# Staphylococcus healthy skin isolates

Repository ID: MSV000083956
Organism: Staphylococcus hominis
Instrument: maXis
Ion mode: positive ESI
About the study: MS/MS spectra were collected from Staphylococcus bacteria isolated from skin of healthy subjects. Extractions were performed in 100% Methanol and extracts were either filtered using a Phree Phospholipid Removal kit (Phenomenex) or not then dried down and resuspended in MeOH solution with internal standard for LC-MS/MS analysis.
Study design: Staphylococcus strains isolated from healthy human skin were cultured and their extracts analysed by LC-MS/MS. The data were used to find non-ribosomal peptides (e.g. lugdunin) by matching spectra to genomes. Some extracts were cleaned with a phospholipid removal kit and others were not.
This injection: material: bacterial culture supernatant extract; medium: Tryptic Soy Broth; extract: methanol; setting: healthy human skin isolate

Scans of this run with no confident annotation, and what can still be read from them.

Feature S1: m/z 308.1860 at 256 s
182.0820 100 C9H12NO3+
165.0573 22
136.0765 13 C8H10NO+
183.0826 10
263.1779 9
189.1620 9 C14H21+
182.0154 8
289.1780 6
291.1654 6
279.2267 4
128.1160 4
Tentatively Tyr-C8:0, CCCCCCCC(=O)NC(Cc1ccc(O)cc1)C(=O)O (C17H25NO4, [M+H]+). Likely class: Carboxylic acids and derivatives. Confidence 0.55.
Chance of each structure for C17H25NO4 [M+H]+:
55% Tyr-C8:0, CCCCCCCC(=O)NC(Cc1ccc(O)cc1)C(=O)O
45% other

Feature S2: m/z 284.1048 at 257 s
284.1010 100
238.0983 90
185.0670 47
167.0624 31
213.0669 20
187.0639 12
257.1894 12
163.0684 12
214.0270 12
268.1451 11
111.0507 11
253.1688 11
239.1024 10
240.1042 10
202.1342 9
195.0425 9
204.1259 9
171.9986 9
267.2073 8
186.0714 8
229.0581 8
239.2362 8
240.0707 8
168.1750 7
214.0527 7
Best ion formula, uncertain: C15H14N3O3+. A better scan would help confirm this.

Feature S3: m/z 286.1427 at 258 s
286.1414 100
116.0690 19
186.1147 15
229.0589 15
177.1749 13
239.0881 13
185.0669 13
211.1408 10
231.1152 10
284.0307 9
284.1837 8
Ion formula C15H21NNaO3+; adduct and structure open. This ion alone may not settle the call.

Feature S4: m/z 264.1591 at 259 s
166.0875 100 C9H12NO2+ (C6H10O lost)
120.0791 49 C8H10N+
264.1579 26 C15H22NO3+ (precursor)
166.0489 15 C8H8NO3+ (C7H14 lost)
245.1302 15
185.1304 11 C14H17+ (CH5NO3 lost)
229.1467 11
219.1570 10
131.0465 8
121.8688 6
Tentatively Phe-C6:0, CCCCCC(=O)NC(Cc1ccccc1)C(=O)O or a related isomer (C15H21NO3, [M+H]+). Likely class: Carboxylic acids and derivatives. Confidence 0.63.
Chance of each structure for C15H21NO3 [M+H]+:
46% Phe-C6:0, CCCCCC(=O)NC(Cc1ccccc1)C(=O)O
15% 2-(4-methylpentanoylamino)-3-phenylpropanoic acid, CC(C)CCC(=O)NC(Cc1ccccc1)C(=O)O
39% other

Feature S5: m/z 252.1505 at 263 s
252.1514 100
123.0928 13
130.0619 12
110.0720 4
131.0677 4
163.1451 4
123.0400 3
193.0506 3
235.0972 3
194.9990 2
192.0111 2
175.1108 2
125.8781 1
Ion formula C16H18N3+; adduct and structure open. A better scan would help confirm this.

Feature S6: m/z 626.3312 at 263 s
326.2080 100
273.1366 59
183.1497 54 C10H19N2O+
301.1315 53
511.2654 50
211.1416 41
626.3270 38 C31H44N7O7+ (precursor)
398.1829 31 C20H24N5O4+
206.0543 23
274.1385 19
327.2132 15
512.2767 15
116.0730 14
229.1584 13 C16H21O+
188.0461 10 C9H6N3O2+
483.2735 8
212.1494 8 C9H18N5O+
217.0732 7
184.1456 6
207.0620 5
302.1327 5
326.1461 4
116.0382 4
399.1965 4
512.2155 4 C25H30N5O7+
328.1834 4
623.0440 4
231.1153 4
Ion C31H44N7O7+, likely [M+H]+ of C31H43N7O7; structure open. Confidence 0.73.

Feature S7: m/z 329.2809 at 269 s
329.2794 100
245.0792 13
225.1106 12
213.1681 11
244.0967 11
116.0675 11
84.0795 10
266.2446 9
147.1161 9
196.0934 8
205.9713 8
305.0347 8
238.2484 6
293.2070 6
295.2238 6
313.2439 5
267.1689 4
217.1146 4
Best ion formula, uncertain: C18H37N2O3+. A better scan would help confirm this.

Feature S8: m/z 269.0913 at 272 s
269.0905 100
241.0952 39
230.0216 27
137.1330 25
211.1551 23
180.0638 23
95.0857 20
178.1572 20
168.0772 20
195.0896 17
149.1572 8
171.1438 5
Best ion formula, uncertain: C15H13N2O3+. A better scan would help confirm this.

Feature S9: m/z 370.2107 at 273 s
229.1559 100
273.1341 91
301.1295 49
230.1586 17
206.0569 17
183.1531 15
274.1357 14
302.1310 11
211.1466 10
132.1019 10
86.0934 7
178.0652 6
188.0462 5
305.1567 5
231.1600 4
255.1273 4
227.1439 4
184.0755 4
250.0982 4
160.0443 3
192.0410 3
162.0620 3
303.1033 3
Ranked ion formulas (unconfirmed): C21H28N3O3+ (score 0.17, explains 69%). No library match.

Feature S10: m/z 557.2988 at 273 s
360.1928 100
295.1624 35
263.1390 35 C14H19N2O3+
361.1914 28
392.2143 15
326.2048 10 C16H28N3O4+
195.1091 8 C5H15N4O4+
296.1820 6
132.0934 6
538.3046 6
296.1210 6
367.1454 6 C17H23N2O7+
120.0635 6
294.1578 6
295.1237 6
343.2017 5
529.0914 5
171.1443 5
132.0827 5
423.2302 5
464.2403 5
276.1334 5 C14H18N3O3+
328.2002 5 C19H26N3O2+
380.1543 5
554.3138 5
360.1127 5
443.6788 5
269.1537 5 C18H21O2+
Best ion formula, uncertain: C29H41N4O7+. A better scan would help confirm this. Confidence 0.73.

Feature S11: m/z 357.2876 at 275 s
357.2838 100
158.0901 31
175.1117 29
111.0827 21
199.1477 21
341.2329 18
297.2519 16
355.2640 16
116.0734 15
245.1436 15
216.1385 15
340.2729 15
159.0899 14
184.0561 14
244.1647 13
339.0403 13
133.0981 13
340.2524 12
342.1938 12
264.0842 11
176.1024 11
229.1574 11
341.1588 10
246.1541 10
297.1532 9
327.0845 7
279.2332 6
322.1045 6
Best ion formula, uncertain: C18H37N4O3+. A better scan would help confirm this.

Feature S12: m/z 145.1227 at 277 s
145.1225 100 C8H17O2+ (precursor)
89.0592 30
103.0749 13 C5H11O2+ (C3H6 lost)
75.0376 5
86.0939 5
97.0681 4
107.0648 4
83.0499 4 C5H7O+ (C3H10O lost)
101.0585 4 C5H9O2+ (C3H8 lost)
89.0326 3
103.0559 3
123.0154 3
118.0659 3
Ion C8H17O2+, likely [M+H]+ of C8H16O2; structure open. A better scan would help confirm this. Confidence 0.91.
Chance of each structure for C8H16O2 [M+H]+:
21% octanoate, CCCCCCCC(=O)O
5% 6-Methylheptanoic acid, CC(C)CCCCC(=O)O
4% Methyl heptanoate, CCCCCCC(=O)OC
70% other

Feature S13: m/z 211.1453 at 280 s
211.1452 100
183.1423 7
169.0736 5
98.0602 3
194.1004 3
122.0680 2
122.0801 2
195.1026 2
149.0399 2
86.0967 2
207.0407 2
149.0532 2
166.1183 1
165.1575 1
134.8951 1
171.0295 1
Best ion formula, uncertain: C11H19N2O2+. A better scan would help confirm this.

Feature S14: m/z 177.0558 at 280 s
149.0244 100 C8H5O3+ (C2H4 lost)
177.0575 37
119.0515 14
121.0340 12
97.9933 9
150.0278 9
149.1650 5
Ion formula C10H9O3+; adduct and structure open. A better scan would help confirm this. Confidence 0.97.
Chance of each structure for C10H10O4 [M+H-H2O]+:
32% Monoethyl phthalate, CCOC(=O)c1ccccc1C(=O)O
68% other

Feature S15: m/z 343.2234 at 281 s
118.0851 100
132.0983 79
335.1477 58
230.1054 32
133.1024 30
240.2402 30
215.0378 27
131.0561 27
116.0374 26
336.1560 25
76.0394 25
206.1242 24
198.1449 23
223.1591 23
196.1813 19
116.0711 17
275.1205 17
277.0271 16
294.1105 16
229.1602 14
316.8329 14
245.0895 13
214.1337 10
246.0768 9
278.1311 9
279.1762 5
By mass alone: 118.0851 C5H12NO2+, 116.0711 C5H10NO2+, 76.0394 C2H6NO2+. No formula scored well. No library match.

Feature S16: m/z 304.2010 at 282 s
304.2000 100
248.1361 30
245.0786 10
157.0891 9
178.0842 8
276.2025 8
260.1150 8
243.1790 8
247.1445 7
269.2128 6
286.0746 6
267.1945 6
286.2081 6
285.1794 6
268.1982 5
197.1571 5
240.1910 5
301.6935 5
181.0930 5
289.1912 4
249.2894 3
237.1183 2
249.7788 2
Ion formula C17H26N3O2+; adduct and structure open. A better scan would help confirm this.

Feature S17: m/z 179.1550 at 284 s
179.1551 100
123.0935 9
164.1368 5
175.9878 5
Ion formula C11H19N2+; adduct and structure open. A better scan would help confirm this.

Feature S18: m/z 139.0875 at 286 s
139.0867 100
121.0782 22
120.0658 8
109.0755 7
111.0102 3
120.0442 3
Ion formula C7H11N2O+; adduct and structure open. A better scan would help confirm this.

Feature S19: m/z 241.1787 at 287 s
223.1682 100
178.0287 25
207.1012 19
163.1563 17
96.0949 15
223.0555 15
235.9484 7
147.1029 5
Losses from the precursor: H2O to 223.1682. Ranked ion formulas (unconfirmed): C14H25O3+ (score 0.92, explains 45%). The first would be C14H24O3 as [M+H]+. Under C14H25O3+: main product ions: 223.1682 C14H23O2+, 147.1029 C7H15O3+. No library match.
